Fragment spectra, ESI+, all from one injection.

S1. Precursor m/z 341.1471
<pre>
- [83.9650,6%]
- [180.0482,7%]
- [190.8498,9%]
- [217.0705,34%] = C10H12NNaO3+•
- [341.1466,100%] = precursor
</pre>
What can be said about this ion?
Likely formula C17H22N2O4 ([M+Na]+, ion C17H22N2NaO4+). Observed at 3.6 min.

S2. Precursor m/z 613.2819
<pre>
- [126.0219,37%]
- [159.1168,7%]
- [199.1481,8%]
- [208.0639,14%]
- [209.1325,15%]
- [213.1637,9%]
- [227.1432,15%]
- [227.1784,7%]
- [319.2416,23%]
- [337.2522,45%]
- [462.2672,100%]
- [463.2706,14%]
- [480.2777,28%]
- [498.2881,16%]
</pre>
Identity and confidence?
Composition C26H49N2O10S2+; not identified further. Observed at 3.9 min.

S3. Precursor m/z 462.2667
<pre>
- [107.0855,12%] = C8H11+
- [126.0219,100%] = C2H8NO3S+
- [159.1168,15%] = C12H15+
- [185.1325,12%] = C14H17+
- [199.1482,21%] = C15H19+
- [208.0638,29%] = C7H14NO4S+
- [209.1324,39%] = C16H17+
- [213.1637,18%] = C16H21+
- [227.1432,32%] = C16H19O+
- [227.1786,16%] = C17H23+
- [319.2417,40%] = C24H31+ loss of C2H9NO4S
- [337.2521,75%] = C24H33O+ loss of C2H7NO3S
- [338.2563,12%]
- [462.2672,70%] = precursor
</pre>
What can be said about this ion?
Ion formula probably C26H40NO4S+. Observed at 3.8 min.

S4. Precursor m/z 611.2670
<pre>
- [126.0220,47%] = C2H8NO3S+
- [133.1012,8%] = C10H13+
- [208.0637,16%] = C7H14NO4S+
- [211.1480,8%] = C16H19+
- [229.1587,11%] = C16H21O+
- [243.1744,13%] = C17H23O+
- [317.2258,8%]
- [335.2364,33%]
- [353.2476,44%]
- [460.2505,8%]
- [478.2620,100%]
- [479.2661,14%]
- [496.2725,23%]
- [514.2822,13%] = C26H44NO7S+ loss of H3NO3S
</pre>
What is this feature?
Likely formula C26H43NO10S2 ([M+NH4]+, ion C26H47N2O10S2+). Likely class: Steroids and steroid derivatives. Observed at 3.5 min.
Possible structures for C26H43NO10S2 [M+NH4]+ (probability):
Taurocholenate sulfate, CC(C=CC(=O)NCCS(=O)(=O)O)C1CCC2C3C(O)CC4CC(OS(=O)(=O)O)CCC4(C)C3CC(O)C12C 10%
CC(CCC(=O)NCCS(=O)(=O)O)C1CCC2C3C(OS(=O)(=O)O)CC4CC(=O)CCC4(C)C3CC(O)C12C (in silico) 7%
CC(CCC(=O)NCCS(=O)(=O)O)C1CCC2C3C(O)CC4CC(=O)CCC4(C)C3CC(OS(=O)(=O)O)C12C (in silico) 4%
other 79%

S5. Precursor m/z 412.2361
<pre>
- [67.0545,40%] = C5H7+
- [71.0858,36%] = C5H11+
- [81.0701,65%] = C6H9+
- [95.0855,66%] = C7H11+
- [99.0804,39%] = C6H11O+
- [109.1016,25%] = C8H13+
- [133.1014,22%] = C10H13+
- [137.1327,21%] = C10H17+
- [151.1116,26%] = C10H15O+
- [161.1326,27%] = C12H17+
- [179.1430,21%] = C12H19O+
- [277.2164,82%]
- [279.2313,100%]
- [295.2260,23%]
</pre>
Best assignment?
Likely formula C18H34O7S ([M+NH4]+, ion C18H38NO7S+). Observed at 3.8 min.

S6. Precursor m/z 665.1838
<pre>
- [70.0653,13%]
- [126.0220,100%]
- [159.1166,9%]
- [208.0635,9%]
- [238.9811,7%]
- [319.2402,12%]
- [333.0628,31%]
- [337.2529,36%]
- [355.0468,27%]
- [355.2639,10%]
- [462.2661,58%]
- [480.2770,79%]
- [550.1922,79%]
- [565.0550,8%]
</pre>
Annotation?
Fragments with one fitting formula: 159.1166 C12H15+, 70.0653 C4H8N+. Observed at 3.6 min.

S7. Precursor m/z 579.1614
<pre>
- [126.0217,14%] = C2H8NO3S+
- [136.0757,49%] = C8H10NO+
- [171.0109,24%] = C7H7O3S+
- [272.0379,9%] = C14H10NO3S+
- [288.0684,25%] = C15H14NO3S+
- [306.0790,21%] = C15H16NO4S+
- [327.1860,7%] = C23H23N2+
- [328.1926,7%] = C23H24N2+•
- [337.2530,9%]
- [393.1255,11%] = C22H21N2O3S+ loss of C8H10O3S
- [458.0698,8%] = C25H16NO6S+ loss of C5H15NS
- [462.2657,13%]
- [463.2714,9%]
- [579.1620,100%] = precursor
</pre>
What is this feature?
Ion formula probably C30H31N2O6S2+. Likely class: Benzene and substituted derivatives. Observed at 3.9 min.
Possible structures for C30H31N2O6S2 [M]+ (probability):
CCNc1ccc(C(=C2C=CC(=[N+](CC)Cc3cccc(S(=O)(=O)O)c3)C=C2)c2ccccc2S(=O)(=O)O)cc1 30%
other 70%

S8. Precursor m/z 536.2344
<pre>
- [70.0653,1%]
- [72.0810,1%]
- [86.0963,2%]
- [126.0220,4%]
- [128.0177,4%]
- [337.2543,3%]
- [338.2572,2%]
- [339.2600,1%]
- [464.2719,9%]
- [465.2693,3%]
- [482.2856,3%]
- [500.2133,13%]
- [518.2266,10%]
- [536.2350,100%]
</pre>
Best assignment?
Mass differences fit 2 H2O to 500.2133. Fragments with one fitting formula: 86.0963 C5H12N+, 72.0810 C4H10N+, 70.0653 C4H8N+. Observed at 3.7 min.

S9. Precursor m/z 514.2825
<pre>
- [86.0965,12%] = C5H12N+
- [126.0220,100%] = C2H8NO3S+
- [133.1013,11%] = C10H13+
- [145.1010,10%] = C11H13+
- [208.0644,18%] = C7H14NO4S+
- [211.1488,15%] = C16H19+
- [225.1653,10%]
- [229.1593,19%] = C16H21O+
- [243.1745,16%] = C17H23O+
- [317.2271,12%] = C24H29+ loss of C2H15NO7S
- [335.2358,43%] = C24H31O+ loss of C2H13NO6S
- [353.2479,46%] = C24H33O2+ loss of C2H11NO5S
- [460.2519,21%] = C26H38NO4S+ loss of 3 H2O
- [478.2623,48%] = C26H40NO5S+ loss of 2 H2O
</pre>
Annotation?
[M+H]+ of C26H43NO7S; probably CC(CCC(=O)NCCS(=O)(=O)O)C1CCC2C3C(O)CC4CC(=O)CCC4(C)C3CC(O)C12C or a near isomer. Likely class: Steroids and steroid derivatives. Observed at 3.6 min.

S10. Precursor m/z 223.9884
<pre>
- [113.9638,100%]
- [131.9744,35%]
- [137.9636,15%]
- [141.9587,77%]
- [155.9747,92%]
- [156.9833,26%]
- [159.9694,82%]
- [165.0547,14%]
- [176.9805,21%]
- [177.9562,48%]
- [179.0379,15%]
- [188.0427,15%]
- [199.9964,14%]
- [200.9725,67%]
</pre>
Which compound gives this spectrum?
Likely inorganic or metal-containing ion. Observed at 3.5 min.

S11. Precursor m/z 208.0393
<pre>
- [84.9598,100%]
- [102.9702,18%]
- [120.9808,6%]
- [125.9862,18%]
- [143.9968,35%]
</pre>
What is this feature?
Reads as calcium adduct ion (CaC7H10N3O2+). Observed at 3.5 min.

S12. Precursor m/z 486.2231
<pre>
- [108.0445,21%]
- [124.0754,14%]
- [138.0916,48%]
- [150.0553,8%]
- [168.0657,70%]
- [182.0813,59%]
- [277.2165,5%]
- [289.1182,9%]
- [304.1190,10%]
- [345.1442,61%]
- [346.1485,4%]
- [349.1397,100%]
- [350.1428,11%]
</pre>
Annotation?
Formula candidates: C25H32N3O7+ (score 0.35, explains 91%). Fragments with one fitting formula: 168.0657 C8H10NO3+, 138.0916 C8H12NO+, 124.0754 C7H10NO+, 108.0445 C6H6NO+. Observed at 3.6 min.

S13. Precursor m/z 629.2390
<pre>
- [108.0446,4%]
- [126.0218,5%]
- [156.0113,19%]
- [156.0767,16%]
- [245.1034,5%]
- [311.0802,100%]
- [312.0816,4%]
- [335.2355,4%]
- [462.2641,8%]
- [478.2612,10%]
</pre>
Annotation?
Formula candidates: C27H42N4O9PS+ (score 0.20, explains 100%). Fragments with one fitting formula: 156.0767 C6H10N3O2+. Observed at 3.7 min.

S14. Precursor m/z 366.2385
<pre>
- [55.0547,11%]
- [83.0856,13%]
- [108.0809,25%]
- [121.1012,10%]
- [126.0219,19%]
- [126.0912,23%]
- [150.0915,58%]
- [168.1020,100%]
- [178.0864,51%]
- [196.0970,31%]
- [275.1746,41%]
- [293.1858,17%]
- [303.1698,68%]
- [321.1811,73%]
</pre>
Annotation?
Formula candidates: C19H32N3O4+ (score 0.70, explains 88%). If right, neutral C19H31N3O4, [M+H]+. If C19H32N3O4+: fragments: 321.1811 C17H25N2O4+, 303.1698 C17H23N2O3+, 293.1858 C16H25N2O3+, 275.1746 C16H23N2O2+, 196.0970 C10H14NO3+, 178.0864 C10H12NO2+, 168.1020 C9H14NO2+, 150.0915 C9H12NO+, 126.0912 C7H12NO+, 121.1012 C9H13+, 108.0809 C7H10N+, 83.0856 C6H11+, 55.0547 C4H7+. Mass differences fit C2H7N to 321.1811, C3H9NO2 to 275.1746. Observed at 3.7 min.

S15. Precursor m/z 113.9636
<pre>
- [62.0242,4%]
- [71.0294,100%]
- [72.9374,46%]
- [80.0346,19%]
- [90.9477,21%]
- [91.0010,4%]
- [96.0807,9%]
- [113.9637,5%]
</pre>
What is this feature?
Reads as iron adduct ion (FeC2H4NO+). This scan alone may not settle the call. Observed at 3.6 min.

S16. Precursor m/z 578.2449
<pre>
- [126.0220,68%] = C2H8NO3S+
- [159.1170,14%] = C12H15+
- [199.1483,14%] = C15H19+
- [208.0647,26%] = C7H14NO4S+
- [209.1324,29%] = C16H17+
- [211.1480,12%] = C16H19+
- [213.1636,15%] = C16H21+
- [227.1432,25%] = C16H19O+
- [319.2414,34%] = C24H31+
- [337.2523,62%] = C24H33O+
- [338.2556,12%]
- [462.2670,100%]
- [463.2697,17%]
- [536.2341,12%] = C24H42NO8S2+ loss of C2H2O
</pre>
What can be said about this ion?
Composition C26H44NO9S2+; not identified further. Likely class: Steroids and steroid derivatives. Observed at 3.7 min.

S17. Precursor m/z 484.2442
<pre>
- [70.0654,5%] = C4H8N+
- [72.0811,21%] = C4H10N+
- [116.0706,43%] = C5H10NO2+
- [155.0451,18%] = C6H7N2O3+
- [173.0553,12%] = C6H9N2O4+
- [194.0803,4%] = C10H12NO3+
- [223.1080,19%] = C11H15N2O3+
- [241.1180,88%] = C11H17N2O4+
- [242.1216,17%]
- [269.1128,29%] = C12H17N2O5+
- [340.1876,8%] = C16H26N3O5+ loss of C10H8O
- [359.1602,100%] = C19H23N2O5+ loss of C7H11NO
- [360.1635,11%]
- [484.2436,4%] = precursor
</pre>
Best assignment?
Ion formula probably C26H34N3O6+. This scan alone may not settle the call. Observed at 3.8 min.

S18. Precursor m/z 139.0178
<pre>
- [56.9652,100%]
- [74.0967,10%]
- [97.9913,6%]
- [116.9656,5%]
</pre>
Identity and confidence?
Likely inorganic or metal-containing ion. Observed at 3.6 min.

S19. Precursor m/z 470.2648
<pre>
- [83.0858,9%] = C6H11+
- [126.0913,9%] = C7H12NO+
- [166.0861,25%] = C9H12NO2+
- [178.0869,4%] = C10H12NO2+
- [180.1016,14%] = C10H14NO2+
- [285.1588,8%] = C17H21N2O2+ loss of C9H15NO3
- [345.1437,22%] = C18H21N2O5+ loss of C8H15N
- [345.1808,97%] = C19H25N2O4+ loss of C7H11NO
- [346.1421,8%]
- [346.1835,13%]
- [470.2650,100%] = precursor
</pre>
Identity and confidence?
Ion formula probably C26H36N3O5+. May be an in-source fragment. Observed at 3.7 min.

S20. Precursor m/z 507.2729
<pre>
- [60.0812,32%] = C3H10N+
- [85.0285,55%] = C4H5O2+
- [93.0699,10%] = C7H9+
- [119.0855,19%] = C9H11+
- [126.0220,67%] = C2H8NO3S+
- [137.0963,13%] = C9H13O+
- [144.1020,26%] = C7H14NO2+
- [175.1481,20%] = C13H19+
- [185.1324,20%] = C14H17+
- [203.1432,22%] = C14H19O+
- [221.1538,42%] = C14H21O2+
- [381.2756,12%] = C21H37N2O4+ loss of C2H6O4S
- [382.2585,52%] = C21H36NO5+ loss of C2H7NO3S
- [507.2733,100%] = precursor
</pre>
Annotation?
Likely formula C23H42N2O8S ([M+H]+, ion C23H43N2O8S+). Observed at 3.7 min.
Possible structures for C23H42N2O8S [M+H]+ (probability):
C[N+](C)(C)CC(CC(=O)[O-])OC(=O)CCCCCCCC=CCCCC(=O)NCCS(=O)(=O)O (in silico) 11%
other 89%

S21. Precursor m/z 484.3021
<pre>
- [86.0967,5%] = C5H12N+
- [90.9189,3%]
- [95.0605,7%] = C5H7N2+
- [95.0855,4%] = C7H11+
- [99.1002,4%]
- [110.0713,53%] = C5H8N3+
- [112.0869,4%] = C5H10N3+
- [116.0703,4%] = C5H10NO2+
- [140.0684,27%]
- [156.0768,20%] = C6H10N3O2+
- [438.2953,21%] = C23H40N3O5+ loss of CH2O2
- [484.3015,100%] = precursor
</pre>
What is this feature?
Likely formula C24H41N3O7 ([M+H]+, ion C24H42N3O7+). Likely class: Carboxylic acids and derivatives. Observed at 3.5 min.
Possible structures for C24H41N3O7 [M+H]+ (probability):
CC(CCCCCCCCCC(=O)NC(Cc1cnc[nH]1)C(=O)O)OC1OC(C)C(O)CC1O (in silico) 11%
other 89%

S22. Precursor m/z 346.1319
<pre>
- [187.1117,29%] = C13H15O+ loss of C2H9NO5S
- [223.1081,8%]
- [232.1094,63%] = C14H16O3+•
- [265.0890,80%] = C14H17O3S+ loss of CH7NO3
- [266.0916,8%]
- [311.0939,100%] = C15H19O5S+ loss of H2O + NH3
- [312.0974,9%]
</pre>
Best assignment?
Likely formula C15H20O6S ([M+NH4]+, ion C15H24NO6S+). Observed at 3.5 min.

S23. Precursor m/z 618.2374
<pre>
- [148.0040,100%] = C2H7NNaO3S+
- [359.2347,5%]
- [395.2560,28%]
- [484.2490,17%] = C25H40O7S+•
- [502.2595,19%] = C25H42O8S+•
- [520.2702,21%] = C26H43NNaO6S+ loss of H2O4S
- [538.2816,5%] = C26H45NNaO7S+ loss of SO3
</pre>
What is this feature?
Tentatively 3-Sulfocholyltaurine, CC(CCC(=O)NCCS(=O)(=O)O)C1CCC2C3C(O)CC4CC(OS(=O)(=O)O)CCC4(C)C3CC(O)C12C or a related isomer (C26H45NO10S2, [M+Na]+). Likely class: Steroids and steroid derivatives. Observed at 3.7 min.
Possible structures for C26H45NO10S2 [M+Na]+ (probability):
3-Sulfocholyltaurine, CC(CCC(=O)NCCS(=O)(=O)O)C1CCC2C3C(O)CC4CC(OS(=O)(=O)O)CCC4(C)C3CC(O)C12C 14%
CC(CCC(=O)NCCS(=O)(=O)O)C1CCC2C3C(OS(=O)(=O)O)CC4CC(O)CCC4(C)C3CC(O)C12C 9%
CC(CCC(=O)NCCS(=O)(=O)O)C1CCC2C3C(OS(=O)(=O)O)C(O)C4CC(O)CCC4(C)C3CCC12C 7%
other 70%

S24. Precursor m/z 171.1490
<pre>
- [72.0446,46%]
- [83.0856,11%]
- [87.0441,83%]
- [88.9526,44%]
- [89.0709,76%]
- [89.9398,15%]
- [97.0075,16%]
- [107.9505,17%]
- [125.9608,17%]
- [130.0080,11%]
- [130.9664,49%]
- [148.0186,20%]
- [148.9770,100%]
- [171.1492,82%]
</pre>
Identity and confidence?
Likely formula C9H18N2O ([M+H]+, ion C9H19N2O+). Much of the strong signal is not assigned to this ion. Observed at 3.8 min.

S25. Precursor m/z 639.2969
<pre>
- [126.0220,43%] = C2H8NO3S+
- [166.0868,11%] = C9H12NO2+
- [168.1033,6%]
- [208.0639,12%] = C7H14NO4S+
- [209.1325,13%]
- [227.1427,9%] = C16H19O+
- [301.1556,8%] = C17H21N2O3+
- [319.1655,8%] = C17H23N2O4+
- [319.2426,32%]
- [335.2381,8%] = C24H31O+
- [337.2531,38%]
- [462.2675,100%] = C26H40NO4S+ loss of C2H11NO6S
- [480.2755,23%]
- [542.2520,39%]
</pre>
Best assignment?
Ion formula probably C28H51N2O10S2+. Observed at 3.7 min.
Possible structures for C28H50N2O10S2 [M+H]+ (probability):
CC(CCC(=O)NCCS(=O)(=O)O)C1CCC2C3C(O)CC4CC(OS(=O)(=O)OCCN)CCC4(C)C3CC(O)C12C (in silico) 10%
other 90%

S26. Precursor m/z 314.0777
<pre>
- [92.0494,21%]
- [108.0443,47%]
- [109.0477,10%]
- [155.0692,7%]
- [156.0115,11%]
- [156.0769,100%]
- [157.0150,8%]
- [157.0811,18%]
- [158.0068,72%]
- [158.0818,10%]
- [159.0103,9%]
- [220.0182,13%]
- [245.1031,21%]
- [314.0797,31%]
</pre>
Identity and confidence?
Fragments with one fitting formula: 158.0818 C7H12NO3+, 156.0769 C6H10N3O2+, 108.0443 C6H6NO+, 92.0494 C6H6N+. Observed at 3.6 min.

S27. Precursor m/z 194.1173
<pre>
- [58.0656,15%] = C3H8N+ loss of C8H8O2
- [111.9681,4%]
- [116.9683,3%]
- [135.0441,54%] = C8H7O2+ loss of C3H9N
- [194.1176,100%] = precursor
</pre>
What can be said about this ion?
Tentatively (4-carboxyphenyl)methyl-trimethylazanium, C[N+](C)(C)Cc1ccc(C(=O)O)cc1 (C11H16NO2, [M]+). Observed at 3.8 min.
Possible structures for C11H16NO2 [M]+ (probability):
(4-carboxyphenyl)methyl-trimethylazanium, C[N+](C)(C)Cc1ccc(C(=O)O)cc1 57%
(3-carboxyphenyl)methyl-trimethylazanium, C[N+](C)(C)Cc1cccc(C(=O)O)c1 6%
other 37%

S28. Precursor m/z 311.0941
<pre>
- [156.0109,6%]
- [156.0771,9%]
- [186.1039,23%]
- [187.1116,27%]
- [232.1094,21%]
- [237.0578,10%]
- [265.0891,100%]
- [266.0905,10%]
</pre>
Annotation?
Formula candidates: C15H19O5S+ (score 0.39, explains 71%). Mass differences fit CH2O2 to 265.0891. Fragments with one fitting formula: 156.0771 C6H10N3O2+. Observed at 3.5 min.

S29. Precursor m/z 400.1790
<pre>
- [60.0448,7%] = C2H6NO+
- [81.0703,11%] = C6H9+
- [95.0858,4%] = C7H11+
- [111.0440,6%] = C6H7O2+
- [126.0220,100%] = C2H8NO3S+
- [137.0598,25%] = C8H9O2+
- [163.0758,14%] = C10H11O2+
- [177.0912,63%] = C11H13O2+
- [189.0914,5%] = C12H13O2+
- [191.1077,5%]
- [257.1538,7%] = C17H21O2+ loss of C2H9NO4S
- [264.1263,11%] = C11H22NO4S+ loss of C8H8O2
- [275.1648,18%] = C17H23O3+ loss of C2H7NO3S
</pre>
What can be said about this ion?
Likely formula C19H29NO6S ([M+H]+, ion C19H30NO6S+). Observed at 3.7 min.
Possible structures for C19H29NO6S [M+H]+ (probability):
Cc1cc(O)cc2c1OC(C)(CCCC(C)C(=O)NCCS(=O)(=O)O)CC2 (in silico) 17%
other 83%

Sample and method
Organism or sample type: Mus musculus
Mass spectrometer: Q Exactive
Preparation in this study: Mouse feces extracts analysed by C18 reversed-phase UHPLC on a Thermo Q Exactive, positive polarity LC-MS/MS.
Sample: material: feces; medium: high-fat diet
Study: SEED - Fpr1
